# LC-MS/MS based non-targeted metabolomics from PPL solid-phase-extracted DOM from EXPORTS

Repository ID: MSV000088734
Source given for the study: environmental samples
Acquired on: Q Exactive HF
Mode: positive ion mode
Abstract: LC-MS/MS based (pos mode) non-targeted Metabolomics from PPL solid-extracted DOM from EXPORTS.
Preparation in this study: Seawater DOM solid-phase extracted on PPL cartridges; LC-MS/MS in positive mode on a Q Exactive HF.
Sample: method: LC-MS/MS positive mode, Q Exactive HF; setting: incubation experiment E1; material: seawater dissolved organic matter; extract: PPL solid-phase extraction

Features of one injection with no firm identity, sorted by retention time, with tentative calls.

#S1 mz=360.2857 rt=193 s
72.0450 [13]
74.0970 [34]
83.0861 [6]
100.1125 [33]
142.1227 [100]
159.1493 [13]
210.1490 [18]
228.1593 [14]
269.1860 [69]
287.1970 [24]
C18H38N3O4+; most likely C18H34N2O4 as [M+NH4]+. No structure assigned. This scan alone may not settle the call. Estimated probability 0.81.
Annotated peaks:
- 72.0450 C3H6NO+
- 74.0970 C4H12N+
- 83.0861 C6H11+
- 100.1125 C6H14N+
- 142.1227 C8H16NO+
- 159.1493 C8H19N2O+
- 228.1593 C12H22NO3+ (C6H16N2O lost)
- 287.1970 C14H27N2O4+ (C4H11N lost)

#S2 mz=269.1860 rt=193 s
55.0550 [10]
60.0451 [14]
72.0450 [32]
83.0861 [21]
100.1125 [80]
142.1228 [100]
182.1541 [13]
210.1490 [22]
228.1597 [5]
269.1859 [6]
Ion formula probably C14H25N2O3+. Estimated probability 0.75.
Annotated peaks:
- 55.0550 C4H7+
- 60.0451 C2H6NO+
- 72.0450 C3H6NO+ (C11H19NO2 lost)
- 83.0861 C6H11+ (C8H14N2O3 lost)
- 100.1125 C6H14N+ (C8H11NO3 lost)
- 142.1228 C8H16NO+ (C6H9NO2 lost)
- 182.1541 C11H20NO+ (C3H5NO2 lost)
- 210.1490 C12H20NO2+ (C2H5NO lost)
- 228.1597 C12H22NO3+ (C2H3N lost)
- 269.1859 C14H25N2O3+ (precursor)

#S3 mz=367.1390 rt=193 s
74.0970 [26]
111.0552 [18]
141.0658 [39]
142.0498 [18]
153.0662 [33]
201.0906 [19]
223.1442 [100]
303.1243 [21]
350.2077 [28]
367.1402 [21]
C18H23O8+; most likely C18H22O8 as [M+H]+. No structure assigned.

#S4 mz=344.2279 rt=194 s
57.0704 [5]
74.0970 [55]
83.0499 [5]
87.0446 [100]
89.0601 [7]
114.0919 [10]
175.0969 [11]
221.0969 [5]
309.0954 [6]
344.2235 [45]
Ion formula probably C14H34NO8+. Estimated probability 0.65.
Annotated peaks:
- 57.0704 C4H9+
- 83.0499 C5H7O+
- 87.0446 C4H7O2+
- 89.0601 C4H9O2+
- 175.0969 C8H15O4+ (C6H19NO4 lost)

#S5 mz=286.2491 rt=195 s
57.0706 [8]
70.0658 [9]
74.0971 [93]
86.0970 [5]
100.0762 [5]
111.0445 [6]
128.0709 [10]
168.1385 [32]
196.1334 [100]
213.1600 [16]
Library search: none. Formula candidates: C15H32N3O2+ (score 0.38, explains 66%). By mass alone: 168.1385 C10H18NO+, 128.0709 C6H10NO2+, 86.0970 C5H12N+, 74.0971 C4H12N+, 70.0658 C4H8N+.

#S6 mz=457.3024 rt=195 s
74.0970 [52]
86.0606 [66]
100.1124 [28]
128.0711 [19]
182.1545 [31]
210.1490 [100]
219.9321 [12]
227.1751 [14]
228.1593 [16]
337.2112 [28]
C22H41N4O6+; most likely C22H40N4O6 as [M+H]+. No structure assigned. Likely class: Carboxylic acids and derivatives. This scan alone may not settle the call. Estimated probability 0.91.
Annotated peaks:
- 74.0970 C4H12N+
- 86.0606 C4H8NO+
- 100.1124 C6H14N+
- 128.0711 C6H10NO2+
- 182.1545 C11H20NO+
- 210.1490 C12H20NO2+
- 228.1593 C12H22NO3+
Candidates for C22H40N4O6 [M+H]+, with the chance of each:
- NC(=O)CCCCC(=O)NCCCCCCNC(=O)CCCCC(=O)NCCCC(=O)O (in silico) (0.15)
- none of these (0.85)

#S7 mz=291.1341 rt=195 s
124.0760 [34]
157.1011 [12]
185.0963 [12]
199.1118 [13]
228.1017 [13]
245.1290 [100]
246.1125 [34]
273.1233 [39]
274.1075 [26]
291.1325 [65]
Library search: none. No formula scored well. Mass differences fit NH3 to 274.1075, H2O to 273.1233, CH3NO to 246.1125, CH2O2 to 245.1290. By mass alone: 124.0760 C7H10NO+.

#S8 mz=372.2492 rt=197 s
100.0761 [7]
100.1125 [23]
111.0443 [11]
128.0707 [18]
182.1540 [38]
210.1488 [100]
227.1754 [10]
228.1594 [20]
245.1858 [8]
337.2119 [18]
C18H34N3O5+; most likely C18H33N3O5 as [M+H]+. No structure assigned. Likely class: Fatty Acyls. Estimated probability 0.76.
Annotated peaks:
- 100.0761 C5H10NO+
- 100.1125 C6H14N+
- 111.0443 C6H7O2+
- 128.0707 C6H10NO2+
- 182.1540 C11H20NO+ (C7H14N2O4 lost)
- 210.1488 C12H20NO2+ (C6H14N2O3 lost)
- 227.1754 C12H23N2O2+ (C6H11NO3 lost)
- 228.1594 C12H22NO3+ (C6H12N2O2 lost)

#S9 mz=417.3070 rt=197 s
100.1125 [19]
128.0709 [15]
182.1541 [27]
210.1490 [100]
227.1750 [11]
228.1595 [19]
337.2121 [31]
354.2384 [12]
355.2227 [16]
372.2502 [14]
Ion formula probably C20H41N4O5+. Another ion of the same compound would help confirm this. Estimated probability 0.87.
Annotated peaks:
- 100.1125 C6H14N+
- 128.0709 C6H10NO2+
- 182.1541 C11H20NO+
- 210.1490 C12H20NO2+
- 228.1595 C12H22NO3+ (C8H19N3O2 lost)
- 372.2502 C18H34N3O5+ (C2H7N lost)

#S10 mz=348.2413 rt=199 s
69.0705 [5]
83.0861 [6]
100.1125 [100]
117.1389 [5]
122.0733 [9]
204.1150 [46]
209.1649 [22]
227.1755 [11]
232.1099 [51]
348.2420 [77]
Ion formula probably C17H35ClN3O2+. Estimated probability 0.58.
Annotated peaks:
- 69.0705 C5H9+
- 83.0861 C6H11+
- 100.1125 C6H14N+
- 117.1389 C6H17N2+
- 122.0733 C5H13ClN+
- 204.1150 C10H19ClNO+ (C7H16N2O lost)
- 227.1755 C12H23N2O2+ (C5H12ClN lost)
- 232.1099 C11H19ClNO2+ (C6H16N2 lost)
- 348.2420 C17H35ClN3O2+ (precursor)
Candidates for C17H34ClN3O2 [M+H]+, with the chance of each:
- NCCCCCCNC(=O)CCCCC(=O)NCCCCCCl (in silico) (0.17)
- none of these (0.83)

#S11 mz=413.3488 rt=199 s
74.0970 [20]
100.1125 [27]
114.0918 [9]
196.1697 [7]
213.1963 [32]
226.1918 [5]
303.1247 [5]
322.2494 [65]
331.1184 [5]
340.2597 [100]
Ion formula probably C22H45N4O3+. Estimated probability 0.53.
Annotated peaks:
- 74.0970 C4H12N+
- 100.1125 C6H14N+
- 114.0918 C6H12NO+
- 196.1697 C12H22NO+
- 213.1963 C12H25N2O+
- 226.1918 C12H24N3O+ (C10H21NO2 lost)
- 340.2597 C18H34N3O3+ (C4H11N lost)

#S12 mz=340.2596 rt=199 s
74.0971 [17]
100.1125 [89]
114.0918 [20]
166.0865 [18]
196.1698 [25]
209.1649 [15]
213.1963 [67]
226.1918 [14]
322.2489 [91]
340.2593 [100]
C18H34N3O3+; most likely C18H33N3O3 as [M+H]+. No structure assigned. Estimated probability 0.90.
Annotated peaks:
- 74.0971 C4H12N+
- 100.1125 C6H14N+
- 114.0918 C6H12NO+
- 166.0865 C9H12NO2+ (C9H22N2O lost)
- 196.1698 C12H22NO+ (C6H12N2O2 lost)
- 209.1649 C12H21N2O+ (C6H13NO2 lost)
- 213.1963 C12H25N2O+ (C6H9NO2 lost)
- 226.1918 C12H24N3O+ (C6H10O2 lost)
- 340.2593 C18H34N3O3+ (precursor)
Candidates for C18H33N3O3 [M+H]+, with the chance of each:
- O=C1CCCCCNC(=O)CCCCC(=O)NCCCCCCN1 (in silico) (0.17)
- O=C1CCCCCNC(=O)CCCCCNC(=O)CCCCCN1 (0.12)
- none of these (0.71)

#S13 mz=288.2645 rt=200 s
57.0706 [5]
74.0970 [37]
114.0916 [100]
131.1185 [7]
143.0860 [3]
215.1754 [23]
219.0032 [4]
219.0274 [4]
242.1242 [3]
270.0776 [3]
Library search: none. Formula candidates: C15H34N3O2+ (score 0.17, explains 44%). By mass alone: 131.1185 C6H15N2O+, 114.0916 C6H12NO+, 74.0970 C4H12N+.

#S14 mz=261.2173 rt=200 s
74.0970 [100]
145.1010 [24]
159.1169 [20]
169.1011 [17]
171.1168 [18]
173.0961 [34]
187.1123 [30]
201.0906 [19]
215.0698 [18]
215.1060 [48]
Ion formula probably C13H29N2O3+. This scan alone may not settle the call. Some main peaks are unassigned, so the spectrum may be mixed.

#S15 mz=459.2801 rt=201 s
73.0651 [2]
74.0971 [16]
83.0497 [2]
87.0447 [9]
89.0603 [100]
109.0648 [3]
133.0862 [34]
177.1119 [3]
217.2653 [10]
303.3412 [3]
Likely decaethylene glycol, OCCOCCOCCOCCOCCOCCOCCOCCOCCOCCO (C20H42O11, [M+H]+). Likely class: Organooxygen compounds. Estimated probability 0.87.
Annotated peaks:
- 87.0447 C4H7O2+
- 89.0603 C4H9O2+
- 133.0862 C6H13O3+
Candidates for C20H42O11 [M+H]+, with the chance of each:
- decaethylene glycol, OCCOCCOCCOCCOCCOCCOCCOCCOCCOCCO (0.87)
- none of these (0.13)

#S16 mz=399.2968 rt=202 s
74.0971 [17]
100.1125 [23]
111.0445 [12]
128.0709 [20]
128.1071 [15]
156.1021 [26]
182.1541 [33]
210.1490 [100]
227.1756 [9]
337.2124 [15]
C20H39N4O4+; most likely C20H38N4O4 as [M+H]+. No structure assigned. Estimated probability 0.87.
Annotated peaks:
- 74.0971 C4H12N+
- 100.1125 C6H14N+
- 111.0445 C6H7O2+
- 128.0709 C6H10NO2+
- 128.1071 C7H14NO+
- 156.1021 C8H14NO2+
- 182.1541 C11H20NO+
- 210.1490 C12H20NO2+ (C8H19N3O2 lost)
- 227.1756 C12H23N2O2+ (C8H16N2O2 lost)

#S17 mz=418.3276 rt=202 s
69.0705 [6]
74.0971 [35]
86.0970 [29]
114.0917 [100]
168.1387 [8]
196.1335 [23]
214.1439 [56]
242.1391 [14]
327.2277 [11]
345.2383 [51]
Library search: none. No formula scored well. By mass alone: 168.1387 C10H18NO+, 114.0917 C6H12NO+, 86.0970 C5H12N+, 74.0971 C4H12N+, 69.0705 C5H9+. Often a marker: 86.0970 (leucine or isoleucine immonium); isomers are possible.

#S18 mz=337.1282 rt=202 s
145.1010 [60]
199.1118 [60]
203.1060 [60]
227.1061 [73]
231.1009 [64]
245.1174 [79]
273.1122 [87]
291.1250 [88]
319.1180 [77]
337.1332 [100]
C17H21O7+; most likely C17H20O7 as [M+H]+. No structure assigned. Estimated probability 0.79.
Annotated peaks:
- 145.1010 C11H13+ (C6H8O7 lost)
- 199.1118 C14H15O+ (C3H6O6 lost)
- 245.1174 C15H17O3+ (C2H4O4 lost)
- 273.1122 C16H17O4+ (CH2O2 + H2O lost)
- 319.1180 C17H19O6+ (H2O lost)
- 337.1332 C17H21O7+ (precursor)

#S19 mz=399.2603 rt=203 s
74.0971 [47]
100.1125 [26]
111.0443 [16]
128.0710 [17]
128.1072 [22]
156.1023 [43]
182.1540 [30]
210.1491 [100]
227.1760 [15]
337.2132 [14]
C19H35N4O5+; most likely C19H34N4O5 as [M+H]+. No structure assigned. This scan alone may not settle the call. Estimated probability 0.83.
Annotated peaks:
- 74.0971 C4H12N+
- 100.1125 C6H14N+
- 111.0443 C6H7O2+
- 128.0710 C6H10NO2+
- 128.1072 C7H14NO+
- 156.1023 C8H14NO2+
- 182.1540 C11H20NO+
- 210.1491 C12H20NO2+ (C7H15N3O3 lost)
- 227.1760 C12H23N2O2+ (C7H12N2O3 lost)
- 337.2132 C18H29N2O4+ (CH6N2O lost)

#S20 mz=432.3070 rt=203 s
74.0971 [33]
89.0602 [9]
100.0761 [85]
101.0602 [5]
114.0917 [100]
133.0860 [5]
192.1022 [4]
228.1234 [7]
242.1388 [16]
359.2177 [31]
Ion formula probably C21H42N3O6+. This scan alone may not settle the call. Estimated probability 0.75.
Annotated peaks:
- 74.0971 C4H12N+
- 100.0761 C5H10NO+
- 101.0602 C5H9O2+
- 114.0917 C6H12NO+
- 192.1022 C11H14NO2+
- 228.1234 C11H18NO4+
- 242.1388 C12H20NO4+ (C9H22N2O2 lost)

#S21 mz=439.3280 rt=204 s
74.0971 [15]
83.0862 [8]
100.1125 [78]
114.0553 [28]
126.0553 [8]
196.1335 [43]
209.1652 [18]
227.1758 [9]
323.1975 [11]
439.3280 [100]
C23H43N4O4+; most likely C23H42N4O4 as [M+H]+. No structure assigned. Estimated probability 0.84.
Annotated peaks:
- 74.0971 C4H12N+
- 83.0862 C6H11+
- 100.1125 C6H14N+
- 114.0553 C5H8NO2+
- 126.0553 C6H8NO2+
- 196.1335 C11H18NO2+
- 209.1652 C12H21N2O+
- 227.1758 C12H23N2O2+
- 323.1975 C17H27N2O4+ (C6H16N2 lost)
- 439.3280 C23H43N4O4+ (precursor)
Candidates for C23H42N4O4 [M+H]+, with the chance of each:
- O=C1CCCCC(=O)NCCCCCCNC(=O)CCCC(=O)NCCCCCCN1 (in silico) (0.17)
- none of these (0.83)

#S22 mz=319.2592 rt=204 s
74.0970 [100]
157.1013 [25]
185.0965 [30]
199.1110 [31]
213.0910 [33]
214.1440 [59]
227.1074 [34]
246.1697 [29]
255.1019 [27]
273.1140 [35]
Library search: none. No formula scored well. By mass alone: 74.0970 C4H12N+.

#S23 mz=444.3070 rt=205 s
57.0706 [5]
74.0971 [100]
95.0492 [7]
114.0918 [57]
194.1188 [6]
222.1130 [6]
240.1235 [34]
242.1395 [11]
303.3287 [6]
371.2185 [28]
C22H42N3O6+; most likely C22H41N3O6 as [M+H]+. No structure assigned. This scan alone may not settle the call. Estimated probability 0.90.
Annotated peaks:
- 57.0706 C4H9+
- 74.0971 C4H12N+
- 95.0492 C6H7O+
- 114.0918 C6H12NO+
- 194.1188 C11H16NO2+
- 222.1130 C12H16NO3+
- 240.1235 C12H18NO4+
- 242.1395 C12H20NO4+
- 371.2185 C18H31N2O6+ (C4H11N lost)

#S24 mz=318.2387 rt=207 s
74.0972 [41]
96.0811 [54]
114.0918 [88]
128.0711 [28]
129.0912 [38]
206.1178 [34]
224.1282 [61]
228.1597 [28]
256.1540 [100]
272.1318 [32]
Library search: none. No formula scored well. By mass alone: 129.0912 C7H13O2+, 128.0711 C6H10NO2+, 114.0918 C6H12NO+, 96.0811 C6H10N+.

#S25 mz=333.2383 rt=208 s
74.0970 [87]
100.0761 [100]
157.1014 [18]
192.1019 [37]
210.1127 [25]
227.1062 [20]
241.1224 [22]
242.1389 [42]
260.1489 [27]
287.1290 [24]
Ion formula probably C16H33N2O5+.

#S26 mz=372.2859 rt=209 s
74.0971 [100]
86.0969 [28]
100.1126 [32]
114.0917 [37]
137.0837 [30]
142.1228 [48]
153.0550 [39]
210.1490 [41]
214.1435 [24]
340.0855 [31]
Ion formula probably C19H38N3O4+. The call may need more than this one scan. Estimated probability 0.52.
Annotated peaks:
- 74.0971 C4H12N+
- 86.0969 C5H12N+
- 100.1126 C6H14N+
- 114.0917 C6H12NO+
- 137.0837 C8H11NO+•
- 142.1228 C8H16NO+
- 153.0550 C8H9O3+
- 210.1490 C12H20NO2+ (C7H18N2O2 lost)
- 214.1435 C11H20NO3+ (C8H18N2O lost)

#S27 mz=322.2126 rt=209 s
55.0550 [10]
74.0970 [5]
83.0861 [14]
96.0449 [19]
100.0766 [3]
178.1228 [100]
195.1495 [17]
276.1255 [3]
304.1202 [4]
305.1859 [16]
Ion formula probably C17H28N3O3+. Estimated probability 0.77.
Annotated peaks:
- 55.0550 C4H7+
- 74.0970 C4H12N+
- 83.0861 C6H11+
- 96.0449 C5H6NO+
- 178.1228 C11H16NO+ (C6H12N2O2 lost)
- 195.1495 C11H19N2O+ (C6H9NO2 lost)

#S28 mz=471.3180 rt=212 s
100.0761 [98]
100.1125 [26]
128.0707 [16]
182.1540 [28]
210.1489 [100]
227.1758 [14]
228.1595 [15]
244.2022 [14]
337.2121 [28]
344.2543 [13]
C23H43N4O6+; most likely C23H42N4O6 as [M+H]+. No structure assigned. Estimated probability 0.87.
Annotated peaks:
- 100.0761 C5H10NO+
- 100.1125 C6H14N+
- 128.0707 C6H10NO2+
- 182.1540 C11H20NO+
- 210.1489 C12H20NO2+
- 227.1758 C12H23N2O2+
- 228.1595 C12H22NO3+
- 244.2022 C12H26N3O2+

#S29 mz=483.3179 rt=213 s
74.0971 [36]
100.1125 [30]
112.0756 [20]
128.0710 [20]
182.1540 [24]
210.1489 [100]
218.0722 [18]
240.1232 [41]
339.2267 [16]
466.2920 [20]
C24H43N4O6+; most likely C24H42N4O6 as [M+H]+. No structure assigned. Estimated probability 0.71.
Annotated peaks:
- 74.0971 C4H12N+
- 100.1125 C6H14N+
- 112.0756 C6H10NO+
- 128.0710 C6H10NO2+
- 182.1540 C11H20NO+
- 210.1489 C12H20NO2+
- 218.0722 C14H8N3+
- 240.1232 C12H18NO4+
- 466.2920 C24H40N3O6+ (NH3 lost)

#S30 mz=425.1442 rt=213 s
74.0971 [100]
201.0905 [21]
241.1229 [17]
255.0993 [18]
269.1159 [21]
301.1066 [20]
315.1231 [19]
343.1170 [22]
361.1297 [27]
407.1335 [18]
C20H25O10+; most likely C20H24O10 as [M+H]+. No structure assigned. Estimated probability 0.71.
Annotated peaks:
- 241.1229 C16H17O2+ (C4H8O8 lost)
- 315.1231 C18H19O5+ (C2H6O5 lost)
- 361.1297 C19H21O7+ (CH2O2 + H2O lost)
Candidates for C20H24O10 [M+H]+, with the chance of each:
- Pasakbumin b, CC1=CC(=O)C(O)C2(C)C1CC1OC(=O)C(O)C3(O)C4(CO4)C(O)C4(O)OCC13C42 (0.40)
- none of these (0.60)

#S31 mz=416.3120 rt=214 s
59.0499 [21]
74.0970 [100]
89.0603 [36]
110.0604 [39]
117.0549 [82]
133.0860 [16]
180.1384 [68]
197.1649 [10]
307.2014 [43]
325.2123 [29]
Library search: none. No formula scored well. By mass alone: 133.0860 C6H13O3+, 117.0549 C5H9O3+, 110.0604 C6H8NO+, 89.0603 C4H9O2+, 74.0970 C4H12N+. Often a marker: 133.0860 (polyethylene glycol unit), 89.0603 (polyethylene glycol unit); isomers are possible.

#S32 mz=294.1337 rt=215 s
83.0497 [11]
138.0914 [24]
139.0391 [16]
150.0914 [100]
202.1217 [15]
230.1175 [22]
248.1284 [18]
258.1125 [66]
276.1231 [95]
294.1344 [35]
C15H20NO5+; most likely C15H19NO5 as [M+H]+. No structure assigned. Estimated probability 0.81.
Annotated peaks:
- 83.0497 C5H7O+
- 138.0914 C8H12NO+ (C7H8O4 lost)
- 139.0391 C7H7O3+ (C8H13NO2 lost)
- 150.0914 C9H12NO+ (C6H8O4 lost)
- 230.1175 C14H16NO2+ (CH2O2 + H2O lost)
- 248.1284 C14H18NO3+ (CH2O2 lost)
- 258.1125 C15H16NO3+ (2 H2O lost)
- 276.1231 C15H18NO4+ (H2O lost)
- 294.1344 C15H20NO5+ (precursor)

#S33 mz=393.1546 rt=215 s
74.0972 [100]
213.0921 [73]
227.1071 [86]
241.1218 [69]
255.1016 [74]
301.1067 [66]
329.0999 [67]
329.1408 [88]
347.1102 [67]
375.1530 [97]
C20H25O8+; most likely C20H24O8 as [M+H]+. No structure assigned. Estimated probability 0.92.
Annotated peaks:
- 213.0921 C14H13O2+ (C6H12O6 lost)
- 227.1071 C15H15O2+ (C5H10O6 lost)
- 255.1016 C16H15O3+ (C4H10O5 lost)

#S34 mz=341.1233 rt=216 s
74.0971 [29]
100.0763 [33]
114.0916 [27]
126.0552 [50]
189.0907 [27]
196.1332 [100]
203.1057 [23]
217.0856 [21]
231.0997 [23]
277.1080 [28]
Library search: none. No formula scored well. Mass differences fit CH2O2 + H2O to 277.1080. By mass alone: 126.0552 C6H8NO2+, 114.0916 C6H12NO+, 100.0763 C5H10NO+, 74.0971 C4H12N+.
